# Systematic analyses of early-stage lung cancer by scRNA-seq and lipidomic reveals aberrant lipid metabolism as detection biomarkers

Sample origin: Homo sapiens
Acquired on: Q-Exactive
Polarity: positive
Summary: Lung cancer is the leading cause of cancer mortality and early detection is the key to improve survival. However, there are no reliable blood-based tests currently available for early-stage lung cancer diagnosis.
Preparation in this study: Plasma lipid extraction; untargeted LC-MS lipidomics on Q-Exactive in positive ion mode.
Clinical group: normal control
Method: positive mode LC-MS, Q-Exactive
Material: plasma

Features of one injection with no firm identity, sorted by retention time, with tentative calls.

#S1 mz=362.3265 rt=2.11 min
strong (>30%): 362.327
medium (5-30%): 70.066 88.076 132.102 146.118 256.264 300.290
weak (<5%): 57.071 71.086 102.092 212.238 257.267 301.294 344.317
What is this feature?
[M+H]+ of C20H43NO4; a weak lead is CCCCCCCCCCCCN(CCOCCO)CCOCCO or something close to it.
Structure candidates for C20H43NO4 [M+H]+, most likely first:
- CCCCCCCCCCCCN(CCOCCO)CCOCCO, p=0.56
- not listed, p=0.44

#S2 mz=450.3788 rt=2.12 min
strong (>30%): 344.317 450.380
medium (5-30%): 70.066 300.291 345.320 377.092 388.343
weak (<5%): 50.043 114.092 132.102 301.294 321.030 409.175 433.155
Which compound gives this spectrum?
[M+H]+ of C24H51NO6; a weak lead is CCCCCCCCCCCCN(CCOCCOCCO)CCOCCOCCO or something close to it.
Structure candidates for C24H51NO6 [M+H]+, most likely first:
- CCCCCCCCCCCCN(CCOCCOCCO)CCOCCOCCO, p=0.40
- CCCCCCCCCCCCN(CCOCCO)CCOCCOCCOCCO (in silico), p=0.04
- not listed, p=0.56

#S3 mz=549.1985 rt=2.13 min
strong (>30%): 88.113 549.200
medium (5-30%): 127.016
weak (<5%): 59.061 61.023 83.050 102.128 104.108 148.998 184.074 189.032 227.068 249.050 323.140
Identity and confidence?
Tentative composition C22H40NaO10P2+. Another ion of the same compound would help confirm this.

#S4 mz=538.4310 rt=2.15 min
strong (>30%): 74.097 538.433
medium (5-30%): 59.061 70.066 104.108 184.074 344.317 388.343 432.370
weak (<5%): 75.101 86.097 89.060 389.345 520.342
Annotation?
[M+H]+ of C28H59NO8; a weak lead is CCCCCCCCCCCCN(CCOCCOCCOCCO)CCOCCOCCOCCO or something close to it.
Structure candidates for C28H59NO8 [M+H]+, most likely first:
- CCCCCCCCCCCCN(CCOCCOCCOCCO)CCOCCOCCOCCO, p=0.63
- not listed, p=0.37

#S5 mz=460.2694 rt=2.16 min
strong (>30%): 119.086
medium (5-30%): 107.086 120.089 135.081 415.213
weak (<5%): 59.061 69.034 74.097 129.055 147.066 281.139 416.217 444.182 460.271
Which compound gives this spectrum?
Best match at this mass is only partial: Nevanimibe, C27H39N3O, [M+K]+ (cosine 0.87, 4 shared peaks). Neutral losses: C2H7N to 415.213. Small ions: 119.086 C9H11+, 107.086 C8H11+.

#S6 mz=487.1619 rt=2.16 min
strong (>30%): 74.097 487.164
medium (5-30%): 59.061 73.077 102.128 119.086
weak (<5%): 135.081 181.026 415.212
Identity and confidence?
Tentative composition C20H34NaO8P2+. Another ion of the same compound would help confirm this.

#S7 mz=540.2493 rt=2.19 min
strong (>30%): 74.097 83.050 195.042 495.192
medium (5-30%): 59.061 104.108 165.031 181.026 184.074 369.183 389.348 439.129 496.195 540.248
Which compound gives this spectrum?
Neutral losses: C2H7N to 495.192. Small ions: 104.108 C5H14NO+, 74.097 C4H12N+, 59.061 C2H7N2+.

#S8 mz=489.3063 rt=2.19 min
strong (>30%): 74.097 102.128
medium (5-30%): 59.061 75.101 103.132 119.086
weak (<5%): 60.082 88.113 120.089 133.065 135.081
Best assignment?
Small ions: 102.128 C6H16N+, 74.097 C4H12N+, 59.061 C2H7N2+.

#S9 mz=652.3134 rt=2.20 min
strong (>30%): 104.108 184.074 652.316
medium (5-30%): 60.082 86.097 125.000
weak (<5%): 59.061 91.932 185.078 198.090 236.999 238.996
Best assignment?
Small ions: 104.108 C5H14NO+, 86.097 C5H12N+, 60.082 C3H10N+. Possible markers: 104.108 (choline).

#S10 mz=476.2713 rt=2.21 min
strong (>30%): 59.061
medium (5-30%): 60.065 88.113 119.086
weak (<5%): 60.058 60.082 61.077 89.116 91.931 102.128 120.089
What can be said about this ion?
Small ions: 119.086 C9H11+, 88.113 C5H14N+, 59.061 C2H7N2+.

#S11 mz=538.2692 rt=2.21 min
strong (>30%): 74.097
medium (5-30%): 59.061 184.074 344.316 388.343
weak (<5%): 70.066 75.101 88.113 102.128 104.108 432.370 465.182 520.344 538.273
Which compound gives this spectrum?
Small ions: 74.097 C4H12N+, 59.061 C2H7N2+.

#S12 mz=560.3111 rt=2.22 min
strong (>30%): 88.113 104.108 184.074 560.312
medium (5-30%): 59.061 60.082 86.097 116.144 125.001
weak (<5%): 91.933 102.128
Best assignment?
Tentatively the lipid LPC 18:1 (C26H52NO7P, [M+K]+).

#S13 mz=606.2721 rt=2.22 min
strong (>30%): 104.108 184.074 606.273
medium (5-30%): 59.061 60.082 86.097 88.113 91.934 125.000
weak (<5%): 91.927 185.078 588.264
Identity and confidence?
Formula candidates: C35H36N5O5+ (81% of fragment height). Small ions: 104.108 C5H14NO+, 86.097 C5H12N+, 59.061 C2H7N2+. Possible markers: 104.108 (choline).

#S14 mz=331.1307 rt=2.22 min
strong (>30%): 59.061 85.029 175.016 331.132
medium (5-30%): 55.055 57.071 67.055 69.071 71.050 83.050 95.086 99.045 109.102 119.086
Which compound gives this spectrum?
Tentative composition C12H24N2NaO5S+. This spectrum alone may not be enough to confirm it.

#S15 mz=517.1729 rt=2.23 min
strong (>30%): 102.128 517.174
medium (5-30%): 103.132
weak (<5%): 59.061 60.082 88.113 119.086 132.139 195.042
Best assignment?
Small ions: 102.128 C6H16N+, 88.113 C5H14N+, 59.061 C2H7N2+.

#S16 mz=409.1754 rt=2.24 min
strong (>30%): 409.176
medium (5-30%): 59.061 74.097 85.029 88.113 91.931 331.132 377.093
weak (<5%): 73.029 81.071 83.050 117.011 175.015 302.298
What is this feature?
Formula candidates: C19H26KN6O2+ (81% of fragment height). Neutral losses: C6H6 to 331.132. Small ions: 88.113 C5H14N+, 85.029 C4H5O2+, 59.061 C2H7N2+.

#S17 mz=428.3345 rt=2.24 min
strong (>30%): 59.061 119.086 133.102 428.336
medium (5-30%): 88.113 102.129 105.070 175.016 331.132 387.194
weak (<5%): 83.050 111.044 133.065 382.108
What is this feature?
[M+Na]+ of C22H47NO5; a weak lead is CCCCCCCCCCCCN(CCOCCO)CCOCCOCCO or something close to it. Another ion of the same compound would help confirm this.

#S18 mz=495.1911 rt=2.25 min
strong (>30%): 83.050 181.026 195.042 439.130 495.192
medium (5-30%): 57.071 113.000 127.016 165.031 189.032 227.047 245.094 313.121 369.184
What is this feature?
Formula candidates: C21H37O9P2+ (95% of fragment height). Neutral losses: C4H8 to 439.130. Small ions: 57.071 C4H9+.

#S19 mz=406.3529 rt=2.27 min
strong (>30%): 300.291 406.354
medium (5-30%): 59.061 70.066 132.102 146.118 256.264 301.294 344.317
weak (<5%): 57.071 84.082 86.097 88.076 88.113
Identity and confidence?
[M+H]+ of C22H47NO5; a weak lead is CCCCCCCCCCCCN(CCOCCO)CCOCCOCCO or something close to it.
Structure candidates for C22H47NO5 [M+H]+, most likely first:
- CCCCCCCCCCCCN(CCOCCO)CCOCCOCCO, p=0.69
- CCCCCCCCCCCCN(CCO)CCOCCOCCOCCO, p=0.03
- not listed, p=0.28

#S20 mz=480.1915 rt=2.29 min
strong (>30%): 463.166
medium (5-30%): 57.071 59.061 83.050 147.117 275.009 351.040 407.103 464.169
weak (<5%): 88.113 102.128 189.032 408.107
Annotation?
Tentative composition C20H36NO8P2+.
Structure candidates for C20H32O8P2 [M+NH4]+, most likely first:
- COP1(=O)OCC2(CO1)COP(=O)(Oc1ccc(C(C)(C)C)cc1C(C)(C)C)OC2 (in silico), p=0.11
- not listed, p=0.89

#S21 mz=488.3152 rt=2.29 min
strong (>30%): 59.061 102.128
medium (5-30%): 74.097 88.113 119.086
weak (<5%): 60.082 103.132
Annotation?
Small ions: 102.128 C6H16N+, 74.097 C4H12N+, 59.061 C2H7N2+.

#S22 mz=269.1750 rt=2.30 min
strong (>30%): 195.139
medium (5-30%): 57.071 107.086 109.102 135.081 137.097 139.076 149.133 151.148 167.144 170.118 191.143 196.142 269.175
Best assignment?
C15H25O4+; most likely C15H24O4 as [M+H]+. No structure assigned.

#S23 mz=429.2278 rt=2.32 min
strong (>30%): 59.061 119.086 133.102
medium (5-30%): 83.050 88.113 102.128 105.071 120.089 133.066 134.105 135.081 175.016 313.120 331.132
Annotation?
C25H33O6+; most likely C25H32O6 as [M+H]+. No structure assigned. A better scan would help confirm this.

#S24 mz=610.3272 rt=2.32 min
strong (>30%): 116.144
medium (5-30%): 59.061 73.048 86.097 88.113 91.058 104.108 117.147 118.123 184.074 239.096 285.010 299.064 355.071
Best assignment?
Small ions: 116.144 C7H18N+, 104.108 C5H14NO+, 59.061 C2H7N2+.

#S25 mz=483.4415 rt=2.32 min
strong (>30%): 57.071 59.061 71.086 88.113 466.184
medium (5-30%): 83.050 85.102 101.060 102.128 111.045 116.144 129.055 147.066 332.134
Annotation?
C30H59O4+; most likely C30H58O4 as [M+H]+. No structure assigned. Much of the strong signal is not assigned to this ion.

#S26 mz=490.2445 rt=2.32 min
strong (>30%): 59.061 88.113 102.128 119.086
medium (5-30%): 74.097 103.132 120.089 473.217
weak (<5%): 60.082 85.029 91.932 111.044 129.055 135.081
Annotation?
Formula candidates: C27H32N5O4+ (86% of fragment height). Neutral losses: NH3 to 473.217. Small ions: 119.086 C9H11+, 102.128 C6H16N+, 59.061 C2H7N2+.

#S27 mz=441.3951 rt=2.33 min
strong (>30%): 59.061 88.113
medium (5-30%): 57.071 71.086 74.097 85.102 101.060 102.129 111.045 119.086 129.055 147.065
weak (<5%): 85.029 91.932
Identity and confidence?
C27H53O4+; most likely C27H52O4 as [M+H]+. No structure assigned. Much of the strong signal is not assigned to this ion.

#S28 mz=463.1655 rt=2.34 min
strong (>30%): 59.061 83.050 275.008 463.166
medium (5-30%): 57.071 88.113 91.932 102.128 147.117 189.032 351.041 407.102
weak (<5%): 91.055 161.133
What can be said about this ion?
Tentative composition C20H33O8P2+. A better scan would help confirm this.
Structure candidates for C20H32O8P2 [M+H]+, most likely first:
- COP1(=O)OCC2(CO1)COP(=O)(Oc1ccc(C(C)(C)C)cc1C(C)(C)C)OC2 (in silico), p=0.10
- not listed, p=0.90

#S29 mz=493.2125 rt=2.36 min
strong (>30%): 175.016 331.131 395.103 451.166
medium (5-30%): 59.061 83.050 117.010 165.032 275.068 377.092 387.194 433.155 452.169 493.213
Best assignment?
Tentative composition C22H39O8P2+. Another ion of the same compound would help confirm this.
